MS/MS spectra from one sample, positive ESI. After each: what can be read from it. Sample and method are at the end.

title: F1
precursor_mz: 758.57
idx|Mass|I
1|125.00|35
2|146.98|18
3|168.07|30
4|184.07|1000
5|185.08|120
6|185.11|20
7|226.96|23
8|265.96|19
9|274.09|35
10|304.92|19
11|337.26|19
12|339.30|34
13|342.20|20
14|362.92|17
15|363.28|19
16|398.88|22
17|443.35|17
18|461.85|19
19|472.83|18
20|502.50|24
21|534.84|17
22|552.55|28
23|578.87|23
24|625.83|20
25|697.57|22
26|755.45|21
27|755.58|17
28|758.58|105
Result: Likely formula C42H80NO8P ([M+H]+, ion C42H81NO8P+). Likely class: Glycerophospholipids. Confidence 0.84. tR 564 s.

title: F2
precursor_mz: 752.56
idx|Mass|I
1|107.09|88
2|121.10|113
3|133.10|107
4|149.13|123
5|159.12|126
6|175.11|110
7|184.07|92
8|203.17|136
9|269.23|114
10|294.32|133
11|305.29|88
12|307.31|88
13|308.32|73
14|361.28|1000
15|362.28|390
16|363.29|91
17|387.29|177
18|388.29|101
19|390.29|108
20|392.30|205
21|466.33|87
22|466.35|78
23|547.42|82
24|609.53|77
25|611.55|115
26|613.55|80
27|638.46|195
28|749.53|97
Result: The ion is C43H79NO7P+. tR 568 s.

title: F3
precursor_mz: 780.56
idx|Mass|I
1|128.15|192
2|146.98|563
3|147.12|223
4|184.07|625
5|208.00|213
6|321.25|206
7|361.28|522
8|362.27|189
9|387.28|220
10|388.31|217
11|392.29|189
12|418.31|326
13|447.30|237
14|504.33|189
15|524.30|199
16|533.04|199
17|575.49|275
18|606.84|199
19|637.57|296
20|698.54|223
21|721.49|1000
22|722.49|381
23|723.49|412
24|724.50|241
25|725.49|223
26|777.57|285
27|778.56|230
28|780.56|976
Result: Ion formula probably C44H79NO8P+. A better scan would help confirm this. tR 568 s.

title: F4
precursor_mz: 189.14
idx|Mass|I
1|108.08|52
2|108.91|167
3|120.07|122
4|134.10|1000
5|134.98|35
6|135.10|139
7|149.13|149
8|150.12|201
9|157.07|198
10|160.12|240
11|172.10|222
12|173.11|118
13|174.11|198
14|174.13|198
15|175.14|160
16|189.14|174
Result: Ion formula probably C12H17N2+. A better scan would help confirm this. tR 579 s.

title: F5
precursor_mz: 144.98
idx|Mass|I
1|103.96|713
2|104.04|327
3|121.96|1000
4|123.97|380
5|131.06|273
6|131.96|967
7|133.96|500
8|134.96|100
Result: Likely inorganic or metal-containing ion. Confidence 0.80. tR 581 s.

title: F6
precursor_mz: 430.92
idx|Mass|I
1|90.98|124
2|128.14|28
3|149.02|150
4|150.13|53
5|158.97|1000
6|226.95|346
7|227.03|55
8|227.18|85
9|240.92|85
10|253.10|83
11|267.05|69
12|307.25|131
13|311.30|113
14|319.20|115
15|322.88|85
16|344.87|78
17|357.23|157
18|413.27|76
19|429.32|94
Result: Likely inorganic or metal-containing ion. Confidence 0.80. tR 582 s.

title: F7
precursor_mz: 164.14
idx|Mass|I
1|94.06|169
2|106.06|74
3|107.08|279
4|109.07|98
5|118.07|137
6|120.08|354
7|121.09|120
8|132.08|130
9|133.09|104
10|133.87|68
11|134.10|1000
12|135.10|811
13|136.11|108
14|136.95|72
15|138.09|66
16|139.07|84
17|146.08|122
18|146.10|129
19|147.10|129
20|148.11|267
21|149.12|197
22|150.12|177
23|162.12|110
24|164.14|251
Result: Ion formula probably C11H18N+. A better scan would help confirm this. tR 590 s.

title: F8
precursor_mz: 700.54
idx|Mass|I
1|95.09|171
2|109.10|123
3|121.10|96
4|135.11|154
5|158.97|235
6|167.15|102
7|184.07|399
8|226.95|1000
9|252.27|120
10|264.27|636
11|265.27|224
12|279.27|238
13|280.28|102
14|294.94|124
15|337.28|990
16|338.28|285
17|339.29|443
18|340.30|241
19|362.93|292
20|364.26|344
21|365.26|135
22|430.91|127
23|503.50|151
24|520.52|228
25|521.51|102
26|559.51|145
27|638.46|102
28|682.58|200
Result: Ion formula probably C39H75NO7P+. A better scan would help confirm this. tR 594 s.

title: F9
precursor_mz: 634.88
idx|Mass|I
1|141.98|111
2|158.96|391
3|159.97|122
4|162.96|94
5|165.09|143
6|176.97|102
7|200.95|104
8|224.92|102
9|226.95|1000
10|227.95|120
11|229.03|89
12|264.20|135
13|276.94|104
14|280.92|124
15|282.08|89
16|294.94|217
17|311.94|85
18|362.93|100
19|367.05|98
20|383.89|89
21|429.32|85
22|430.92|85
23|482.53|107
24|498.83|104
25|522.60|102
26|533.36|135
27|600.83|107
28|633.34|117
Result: Likely inorganic or metal-containing ion. Confidence 0.65. tR 603 s.

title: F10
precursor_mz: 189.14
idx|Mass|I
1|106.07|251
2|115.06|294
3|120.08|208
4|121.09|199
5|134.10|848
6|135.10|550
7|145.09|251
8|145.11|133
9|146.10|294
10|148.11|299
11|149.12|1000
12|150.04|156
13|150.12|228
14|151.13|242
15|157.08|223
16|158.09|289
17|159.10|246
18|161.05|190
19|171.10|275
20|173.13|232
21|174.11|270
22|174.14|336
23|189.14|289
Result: The ion is C12H17N2+. A better scan would help confirm this. tR 606 s.

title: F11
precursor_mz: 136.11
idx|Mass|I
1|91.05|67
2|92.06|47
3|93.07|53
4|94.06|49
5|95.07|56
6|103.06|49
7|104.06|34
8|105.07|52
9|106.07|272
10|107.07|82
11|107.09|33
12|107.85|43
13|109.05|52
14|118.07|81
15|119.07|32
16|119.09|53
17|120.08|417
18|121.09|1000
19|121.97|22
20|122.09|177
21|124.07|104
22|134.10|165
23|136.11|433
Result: The ion is C9H14N+. tR 608 s.

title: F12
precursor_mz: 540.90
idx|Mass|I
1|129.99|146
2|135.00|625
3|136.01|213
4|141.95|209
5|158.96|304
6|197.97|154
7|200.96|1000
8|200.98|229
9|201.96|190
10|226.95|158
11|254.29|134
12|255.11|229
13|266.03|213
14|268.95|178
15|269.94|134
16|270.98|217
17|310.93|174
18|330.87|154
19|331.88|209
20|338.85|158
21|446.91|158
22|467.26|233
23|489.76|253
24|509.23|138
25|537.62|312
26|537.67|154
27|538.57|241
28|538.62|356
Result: Likely inorganic or metal-containing ion. Confidence 0.65. tR 610 s.

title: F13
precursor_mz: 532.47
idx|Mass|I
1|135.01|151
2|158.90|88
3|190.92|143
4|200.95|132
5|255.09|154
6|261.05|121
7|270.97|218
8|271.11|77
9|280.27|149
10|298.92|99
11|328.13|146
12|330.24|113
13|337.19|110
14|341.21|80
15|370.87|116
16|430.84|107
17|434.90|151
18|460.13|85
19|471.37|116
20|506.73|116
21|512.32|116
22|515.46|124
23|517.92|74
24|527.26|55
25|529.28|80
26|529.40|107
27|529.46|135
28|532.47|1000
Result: The ion is C32H63NNaO3+. This ion alone may not settle the call. tR 616 s.

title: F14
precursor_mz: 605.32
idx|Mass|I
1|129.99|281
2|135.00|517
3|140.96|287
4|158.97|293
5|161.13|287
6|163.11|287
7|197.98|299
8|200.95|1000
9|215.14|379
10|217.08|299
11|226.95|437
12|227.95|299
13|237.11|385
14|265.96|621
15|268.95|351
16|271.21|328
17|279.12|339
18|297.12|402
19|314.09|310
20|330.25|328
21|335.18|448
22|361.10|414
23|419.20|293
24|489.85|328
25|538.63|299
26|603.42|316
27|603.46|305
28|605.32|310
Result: Ion formula probably C33H51O6P2+. A better scan would help confirm this. tR 617 s.

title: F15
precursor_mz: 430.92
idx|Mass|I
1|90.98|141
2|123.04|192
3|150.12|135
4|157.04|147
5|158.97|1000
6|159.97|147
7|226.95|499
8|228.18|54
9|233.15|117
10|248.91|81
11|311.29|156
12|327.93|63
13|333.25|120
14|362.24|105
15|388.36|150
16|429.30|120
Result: Likely inorganic or metal-containing ion. A better scan would help confirm this. Confidence 0.78. tR 619 s.

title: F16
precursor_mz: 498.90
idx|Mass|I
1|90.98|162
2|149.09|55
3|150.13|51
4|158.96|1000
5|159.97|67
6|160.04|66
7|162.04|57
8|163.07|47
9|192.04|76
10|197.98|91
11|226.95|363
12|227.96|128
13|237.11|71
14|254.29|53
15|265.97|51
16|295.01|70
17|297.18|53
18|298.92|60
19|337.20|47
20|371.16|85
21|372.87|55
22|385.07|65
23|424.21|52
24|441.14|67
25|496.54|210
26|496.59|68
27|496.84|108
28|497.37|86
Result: Likely inorganic or metal-containing ion. A better scan would help confirm this. Confidence 0.68. tR 621 s.

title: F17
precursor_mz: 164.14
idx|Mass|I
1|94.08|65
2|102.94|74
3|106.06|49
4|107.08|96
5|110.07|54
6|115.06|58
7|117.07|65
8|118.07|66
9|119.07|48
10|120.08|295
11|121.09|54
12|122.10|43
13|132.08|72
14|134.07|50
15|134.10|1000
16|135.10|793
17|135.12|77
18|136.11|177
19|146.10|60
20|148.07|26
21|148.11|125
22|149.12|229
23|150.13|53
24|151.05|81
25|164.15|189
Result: Likely formula C11H17N ([M+H]+, ion C11H18N+). tR 622 s.

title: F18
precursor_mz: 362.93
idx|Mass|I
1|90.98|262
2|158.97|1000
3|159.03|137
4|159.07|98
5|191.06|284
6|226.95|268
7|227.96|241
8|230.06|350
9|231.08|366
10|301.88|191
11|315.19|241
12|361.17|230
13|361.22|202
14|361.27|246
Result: Likely inorganic or metal-containing ion. A better scan would help confirm this. Confidence 0.72. tR 624 s.

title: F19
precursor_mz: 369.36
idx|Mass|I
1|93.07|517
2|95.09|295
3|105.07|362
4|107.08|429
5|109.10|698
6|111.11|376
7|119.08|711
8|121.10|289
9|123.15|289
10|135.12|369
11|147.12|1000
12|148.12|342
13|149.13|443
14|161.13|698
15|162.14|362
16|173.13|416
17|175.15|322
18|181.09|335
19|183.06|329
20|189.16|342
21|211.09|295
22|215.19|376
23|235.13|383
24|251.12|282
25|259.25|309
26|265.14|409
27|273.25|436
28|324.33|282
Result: The ion is C27H45+. A better scan would help confirm this. tR 634 s.

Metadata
Sample origin: Homo sapiens
Mass spectrometer: maXis
Study design: Longitudinal sputum samples from cystic fibrosis patients were profiled by untargeted LC-MS/MS to see how the sputum metabolome changes through pulmonary exacerbation, treatment and stable periods. The design also examines patient-to-patient variation, including one patient followed over several exacerbations.
Extract: ethyl acetate then methanol
Method: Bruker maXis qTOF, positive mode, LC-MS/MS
Clinical group: cystic fibrosis
Material: sputum
Study: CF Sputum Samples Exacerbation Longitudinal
